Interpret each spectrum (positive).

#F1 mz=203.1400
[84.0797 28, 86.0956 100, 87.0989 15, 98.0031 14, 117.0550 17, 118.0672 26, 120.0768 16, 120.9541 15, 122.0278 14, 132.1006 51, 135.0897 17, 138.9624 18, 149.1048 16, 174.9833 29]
Best ion formula, uncertain: C9H19N2O3+. RT = 38 s.
Candidates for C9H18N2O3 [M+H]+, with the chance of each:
Ala-Leu, CC(C)CC(NC(=O)C(C)N)C(=O)O, p=0.17
Ala-Ile, CCC(C)C(NC(=O)C(C)N)C(=O)O, p=0.06
H-Beta-Ala-Leu-OH, CC(C)CC(NC(=O)CCN)C(=O)O, p=0.03
other, p=0.74

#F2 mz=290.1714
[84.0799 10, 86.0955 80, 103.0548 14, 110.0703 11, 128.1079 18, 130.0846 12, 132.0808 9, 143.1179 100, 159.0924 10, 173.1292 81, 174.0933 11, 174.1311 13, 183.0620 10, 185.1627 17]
By mass alone: 128.1079 C7H14NO+, 103.0548 C8H7+, 86.0955 C5H12N+, 84.0799 C5H10N+. Commonly read as 86.0955 (leucine or isoleucine immonium), though other structures fit. Formula candidates: C12H24N3O5+, score 0.48. RT = 37 s

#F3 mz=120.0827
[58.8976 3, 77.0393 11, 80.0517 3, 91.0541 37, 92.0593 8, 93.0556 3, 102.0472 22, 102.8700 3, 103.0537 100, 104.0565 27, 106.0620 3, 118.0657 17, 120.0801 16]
By mass alone: 118.0657 C8H8N+, 91.0541 C7H7+, 77.0393 C6H5+. Commonly read as 91.0541 (benzyl or tropylium), though other structures fit. RT = 32 s

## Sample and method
Source: Mus musculus
Instrument: maXis
Study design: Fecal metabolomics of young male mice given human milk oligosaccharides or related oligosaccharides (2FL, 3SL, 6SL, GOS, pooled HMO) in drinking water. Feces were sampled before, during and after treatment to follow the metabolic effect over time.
Time: day after treatment: d14
Method: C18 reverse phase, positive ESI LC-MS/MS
Treatment stage: Post-treatment
Treatment: pHMO in drinking water
Material: feces
